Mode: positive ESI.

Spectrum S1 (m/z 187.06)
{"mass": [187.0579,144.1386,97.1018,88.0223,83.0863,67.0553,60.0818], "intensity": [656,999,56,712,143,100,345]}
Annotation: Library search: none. No formula scored well. Fragments with one fitting formula: 83.0863 C6H11+, 67.0553 C5H7+. RT = 8.0 min

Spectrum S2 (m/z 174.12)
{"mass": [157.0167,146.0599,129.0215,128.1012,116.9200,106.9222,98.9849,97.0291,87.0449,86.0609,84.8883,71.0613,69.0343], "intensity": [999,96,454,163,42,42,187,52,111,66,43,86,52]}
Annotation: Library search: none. No formula scored well. RT = 8.0 min

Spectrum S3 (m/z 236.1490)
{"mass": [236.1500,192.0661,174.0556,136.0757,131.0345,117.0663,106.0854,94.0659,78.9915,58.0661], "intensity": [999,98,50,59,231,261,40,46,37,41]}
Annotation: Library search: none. No formula scored well. Fragments with one fitting formula: 94.0659 C6H8N+, 58.0661 C3H8N+. RT = 8.0 min

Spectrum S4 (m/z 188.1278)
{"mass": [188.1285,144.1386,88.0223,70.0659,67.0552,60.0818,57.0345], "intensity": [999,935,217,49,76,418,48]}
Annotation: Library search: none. No formula scored well. Fragments with one fitting formula: 70.0659 C4H8N+, 67.0552 C5H7+, 60.0818 C3H10N+, 57.0345 C3H5O+. RT = 8.0 min

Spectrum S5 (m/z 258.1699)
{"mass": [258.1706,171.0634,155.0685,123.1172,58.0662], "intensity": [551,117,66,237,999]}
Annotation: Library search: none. No formula scored well. Fragments with one fitting formula: 123.1172 C9H15+, 58.0662 C3H8N+. RT = 8.0 min

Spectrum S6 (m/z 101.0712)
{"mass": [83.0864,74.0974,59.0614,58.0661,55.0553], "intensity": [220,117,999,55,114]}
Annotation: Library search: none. No formula scored well. Fragments with one fitting formula: 59.0614 C2H7N2+, 58.0661 C3H8N+, 55.0553 C4H7+. RT = 8.0 min

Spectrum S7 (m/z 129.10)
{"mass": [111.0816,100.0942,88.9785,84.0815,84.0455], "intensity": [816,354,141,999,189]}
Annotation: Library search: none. No formula scored well. RT = 8.1 min

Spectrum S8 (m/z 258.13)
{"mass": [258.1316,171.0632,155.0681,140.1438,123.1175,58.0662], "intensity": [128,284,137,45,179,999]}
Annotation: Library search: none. No formula scored well. Fragments with one fitting formula: 58.0662 C3H8N+. RT = 8.1 min

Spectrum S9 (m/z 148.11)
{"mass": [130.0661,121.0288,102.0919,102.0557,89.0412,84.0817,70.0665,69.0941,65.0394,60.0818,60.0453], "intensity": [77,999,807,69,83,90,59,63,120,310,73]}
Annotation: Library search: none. No formula scored well. Fragments with one fitting formula: 102.0557 C4H8NO2+, 84.0817 C5H10N+, 60.0818 C3H10N+, 60.0453 C2H6NO+. RT = 8.1 min

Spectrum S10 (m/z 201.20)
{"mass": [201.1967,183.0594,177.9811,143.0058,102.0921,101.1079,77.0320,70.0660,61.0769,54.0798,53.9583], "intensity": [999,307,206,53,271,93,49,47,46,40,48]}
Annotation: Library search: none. No formula scored well. RT = 8.1 min

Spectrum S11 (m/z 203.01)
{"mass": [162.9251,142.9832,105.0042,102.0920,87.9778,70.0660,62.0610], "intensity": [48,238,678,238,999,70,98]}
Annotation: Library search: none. No formula scored well. RT = 8.2 min

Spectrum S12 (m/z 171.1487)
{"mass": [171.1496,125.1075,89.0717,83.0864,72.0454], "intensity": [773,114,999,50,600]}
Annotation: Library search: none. No formula scored well. Fragments with one fitting formula: 125.1075 C7H13N2+, 89.0717 C3H9N2O+, 72.0454 C3H6NO+. RT = 8.2 min

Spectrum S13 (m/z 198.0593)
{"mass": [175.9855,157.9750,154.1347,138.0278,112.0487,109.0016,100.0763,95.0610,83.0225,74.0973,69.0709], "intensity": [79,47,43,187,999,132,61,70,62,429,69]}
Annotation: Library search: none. No formula scored well. Fragments with one fitting formula: 69.0709 C5H9+. RT = 8.2 min

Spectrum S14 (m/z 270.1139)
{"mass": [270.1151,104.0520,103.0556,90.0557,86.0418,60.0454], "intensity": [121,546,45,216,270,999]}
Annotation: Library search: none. No formula scored well. Fragments with one fitting formula: 90.0557 C3H8NO2+, 60.0454 C2H6NO+. RT = 8.2 min

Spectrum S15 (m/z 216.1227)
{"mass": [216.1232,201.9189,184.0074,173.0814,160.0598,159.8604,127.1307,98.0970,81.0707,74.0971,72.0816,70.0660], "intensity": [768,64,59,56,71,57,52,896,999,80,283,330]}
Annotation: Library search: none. No formula scored well. Fragments with one fitting formula: 98.0970 C6H12N+, 81.0707 C6H9+, 74.0971 C4H12N+, 72.0816 C4H10N+, 70.0660 C4H8N+. RT = 8.2 min

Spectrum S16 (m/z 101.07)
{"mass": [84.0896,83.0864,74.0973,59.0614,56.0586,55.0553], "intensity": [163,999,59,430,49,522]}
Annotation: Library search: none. No formula scored well. Fragments with one fitting formula: 59.0614 C2H7N2+. RT = 8.3 min

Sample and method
Species: Caulobacter_sp
MS platform: Q Exactive
Preparation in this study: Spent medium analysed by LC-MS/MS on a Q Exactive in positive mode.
Sample metadata: material: spent medium; treatment: bacterial isolate incubation in plant exudates; strain: URHA0033; method: Q Exactive, positive mode, LC-MS/MS
Title: Avena isolates exudates uptake
Repository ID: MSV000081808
